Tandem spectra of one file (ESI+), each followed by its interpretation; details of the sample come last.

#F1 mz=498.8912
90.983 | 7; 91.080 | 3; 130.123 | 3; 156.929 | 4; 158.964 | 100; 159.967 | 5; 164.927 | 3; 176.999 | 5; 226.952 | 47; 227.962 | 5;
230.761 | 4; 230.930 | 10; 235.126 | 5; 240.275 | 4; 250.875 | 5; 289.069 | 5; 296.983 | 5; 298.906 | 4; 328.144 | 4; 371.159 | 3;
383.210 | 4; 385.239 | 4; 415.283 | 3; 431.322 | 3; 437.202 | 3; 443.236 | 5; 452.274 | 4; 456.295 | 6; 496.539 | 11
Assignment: Likely inorganic or metal-containing ion. It comes off at 595 s.

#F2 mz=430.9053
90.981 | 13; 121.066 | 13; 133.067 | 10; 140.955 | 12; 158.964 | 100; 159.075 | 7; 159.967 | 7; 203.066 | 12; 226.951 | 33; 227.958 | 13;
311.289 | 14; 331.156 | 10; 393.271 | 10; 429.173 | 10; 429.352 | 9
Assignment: Likely inorganic or metal-containing ion. This scan alone may not settle the call. It comes off at 558 s.

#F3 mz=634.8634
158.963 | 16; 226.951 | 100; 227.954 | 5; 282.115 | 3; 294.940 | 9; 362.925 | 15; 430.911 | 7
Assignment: Likely inorganic or metal-containing ion. It comes off at 650 s.

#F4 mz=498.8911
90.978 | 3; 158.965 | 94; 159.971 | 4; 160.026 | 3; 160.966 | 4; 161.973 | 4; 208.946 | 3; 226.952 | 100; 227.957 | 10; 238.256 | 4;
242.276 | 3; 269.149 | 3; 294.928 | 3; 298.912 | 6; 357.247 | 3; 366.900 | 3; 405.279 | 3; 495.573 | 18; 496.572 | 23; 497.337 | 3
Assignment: Likely inorganic or metal-containing ion. It comes off at 660 s.

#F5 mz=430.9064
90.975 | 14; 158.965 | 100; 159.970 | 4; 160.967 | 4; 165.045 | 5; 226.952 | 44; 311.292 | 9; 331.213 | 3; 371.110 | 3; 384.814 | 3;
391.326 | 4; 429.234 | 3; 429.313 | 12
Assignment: Likely inorganic or metal-containing ion. It comes off at 658 s.

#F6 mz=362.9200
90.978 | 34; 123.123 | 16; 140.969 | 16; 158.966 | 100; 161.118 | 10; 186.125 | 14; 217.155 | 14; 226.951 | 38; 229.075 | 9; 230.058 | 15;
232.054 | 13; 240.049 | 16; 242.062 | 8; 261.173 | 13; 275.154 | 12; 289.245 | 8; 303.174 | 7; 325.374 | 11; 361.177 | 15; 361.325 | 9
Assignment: Likely inorganic or metal-containing ion. This scan alone may not settle the call. It comes off at 656 s.

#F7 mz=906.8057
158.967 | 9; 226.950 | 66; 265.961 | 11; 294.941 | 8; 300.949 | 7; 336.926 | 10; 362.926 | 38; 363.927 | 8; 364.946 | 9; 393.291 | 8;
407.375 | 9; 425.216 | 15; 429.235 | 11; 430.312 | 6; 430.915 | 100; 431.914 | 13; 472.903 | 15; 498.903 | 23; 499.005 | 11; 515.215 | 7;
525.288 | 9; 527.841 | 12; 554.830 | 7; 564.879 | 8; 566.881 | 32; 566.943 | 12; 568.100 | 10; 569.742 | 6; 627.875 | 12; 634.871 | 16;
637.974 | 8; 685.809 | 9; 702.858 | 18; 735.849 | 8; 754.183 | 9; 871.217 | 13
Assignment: Reads as salt cluster ion (C10H15O27S2Na12+). It comes off at 570 s.

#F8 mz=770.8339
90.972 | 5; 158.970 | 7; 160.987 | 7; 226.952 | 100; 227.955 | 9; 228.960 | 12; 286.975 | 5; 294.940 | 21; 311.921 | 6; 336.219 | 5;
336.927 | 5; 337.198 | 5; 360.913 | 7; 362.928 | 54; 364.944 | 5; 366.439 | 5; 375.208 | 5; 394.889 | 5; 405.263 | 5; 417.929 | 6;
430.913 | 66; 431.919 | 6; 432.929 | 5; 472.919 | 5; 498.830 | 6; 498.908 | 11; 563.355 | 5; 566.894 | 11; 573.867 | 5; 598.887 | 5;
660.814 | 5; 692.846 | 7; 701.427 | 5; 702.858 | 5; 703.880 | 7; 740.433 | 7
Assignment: Reads as salt cluster ion (C8H13O23S2Na10+). This scan alone may not settle the call. It comes off at 590 s.

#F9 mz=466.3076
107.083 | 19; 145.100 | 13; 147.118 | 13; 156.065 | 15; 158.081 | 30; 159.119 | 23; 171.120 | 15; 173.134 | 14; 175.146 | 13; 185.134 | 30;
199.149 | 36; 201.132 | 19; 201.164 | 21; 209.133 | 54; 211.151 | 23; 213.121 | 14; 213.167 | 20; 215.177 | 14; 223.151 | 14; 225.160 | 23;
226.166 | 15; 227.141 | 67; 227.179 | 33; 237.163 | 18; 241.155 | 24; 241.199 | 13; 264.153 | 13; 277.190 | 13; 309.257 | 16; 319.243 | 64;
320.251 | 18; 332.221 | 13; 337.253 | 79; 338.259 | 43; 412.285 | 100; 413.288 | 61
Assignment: Tentative composition C33H40NO+. Possibly formed in the source. It comes off at 283 s.
Peak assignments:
  337.253 C24H33O+ (loss of C9H7N)
  319.243 C24H31+ (loss of C9H9NO)
  309.257 C23H33+ (loss of C10H7NO)
  241.155 C17H21O+
  237.163 C18H21+
  227.179 C17H23+
  227.141 C16H19O+
  215.177 C16H23+
  209.133 C16H17+
  201.164 C15H21+
  199.149 C15H19+
  185.134 C14H17+
  175.146 C13H19+
  147.118 C11H15+
  145.100 C11H13+

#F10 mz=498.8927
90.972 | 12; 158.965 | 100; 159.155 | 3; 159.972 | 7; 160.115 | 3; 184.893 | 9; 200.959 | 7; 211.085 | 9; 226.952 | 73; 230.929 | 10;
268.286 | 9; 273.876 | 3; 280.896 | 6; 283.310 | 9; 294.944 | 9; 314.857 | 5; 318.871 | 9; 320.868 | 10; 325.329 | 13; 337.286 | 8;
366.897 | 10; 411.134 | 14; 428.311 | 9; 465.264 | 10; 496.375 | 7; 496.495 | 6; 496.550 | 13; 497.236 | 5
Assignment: Likely inorganic or metal-containing ion. This scan alone may not settle the call. It comes off at 561 s.

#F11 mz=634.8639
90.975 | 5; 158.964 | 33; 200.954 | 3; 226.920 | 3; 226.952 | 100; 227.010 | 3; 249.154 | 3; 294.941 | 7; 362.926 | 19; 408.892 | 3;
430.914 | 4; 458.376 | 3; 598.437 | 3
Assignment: Likely inorganic or metal-containing ion. It comes off at 616 s.

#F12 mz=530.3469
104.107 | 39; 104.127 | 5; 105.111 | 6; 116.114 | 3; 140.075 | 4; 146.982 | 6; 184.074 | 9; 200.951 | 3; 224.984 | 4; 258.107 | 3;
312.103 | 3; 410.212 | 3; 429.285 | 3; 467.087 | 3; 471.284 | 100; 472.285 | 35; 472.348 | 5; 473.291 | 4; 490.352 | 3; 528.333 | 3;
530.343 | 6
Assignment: Tentative composition C29H49NNaO6+. This ion alone may not settle the call. Much of the strong signal is not assigned to this ion. It comes off at 397 s.

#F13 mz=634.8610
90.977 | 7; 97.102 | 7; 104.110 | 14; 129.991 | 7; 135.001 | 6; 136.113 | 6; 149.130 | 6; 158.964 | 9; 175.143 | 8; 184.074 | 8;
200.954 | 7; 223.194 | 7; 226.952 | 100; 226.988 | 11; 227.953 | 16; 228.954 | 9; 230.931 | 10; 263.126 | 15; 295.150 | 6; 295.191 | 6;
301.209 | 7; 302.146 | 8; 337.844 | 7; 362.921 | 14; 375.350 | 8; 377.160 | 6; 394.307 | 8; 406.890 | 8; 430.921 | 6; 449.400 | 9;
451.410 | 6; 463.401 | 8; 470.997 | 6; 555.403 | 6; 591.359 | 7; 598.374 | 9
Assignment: Likely inorganic or metal-containing ion. This scan alone may not settle the call. It comes off at 552 s.

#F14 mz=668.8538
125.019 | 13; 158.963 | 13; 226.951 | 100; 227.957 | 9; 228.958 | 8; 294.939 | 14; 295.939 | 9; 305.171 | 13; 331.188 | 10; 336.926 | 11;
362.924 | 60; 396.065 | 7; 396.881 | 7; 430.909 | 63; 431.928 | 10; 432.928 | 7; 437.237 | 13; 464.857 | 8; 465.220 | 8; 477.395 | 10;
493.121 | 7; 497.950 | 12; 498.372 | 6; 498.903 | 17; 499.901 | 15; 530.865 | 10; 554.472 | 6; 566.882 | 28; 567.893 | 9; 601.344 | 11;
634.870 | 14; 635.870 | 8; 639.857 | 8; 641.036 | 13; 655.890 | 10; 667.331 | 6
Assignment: Likely inorganic or metal-containing ion. This scan alone may not settle the call. It comes off at 669 s.

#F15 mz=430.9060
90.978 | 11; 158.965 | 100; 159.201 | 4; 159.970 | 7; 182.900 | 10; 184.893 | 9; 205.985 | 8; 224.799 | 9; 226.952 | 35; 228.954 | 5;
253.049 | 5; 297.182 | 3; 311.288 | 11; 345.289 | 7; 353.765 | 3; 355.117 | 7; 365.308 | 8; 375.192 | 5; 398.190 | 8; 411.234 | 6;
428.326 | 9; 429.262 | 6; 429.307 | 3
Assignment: Likely inorganic or metal-containing ion. It comes off at 594 s.

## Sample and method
Organism listed for the study: Scleractinia
Acquired on: maXis
Preparation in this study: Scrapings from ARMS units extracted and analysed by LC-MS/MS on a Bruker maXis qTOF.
Run details: method: maXis qTOF LC-MS; setting: coral reef with pH gradient, Papua New Guinea; material: ARMS unit scrapings
Dataset: Papua New Guinea pH gradient ARMS
Keywords: marine, coral, ARMS
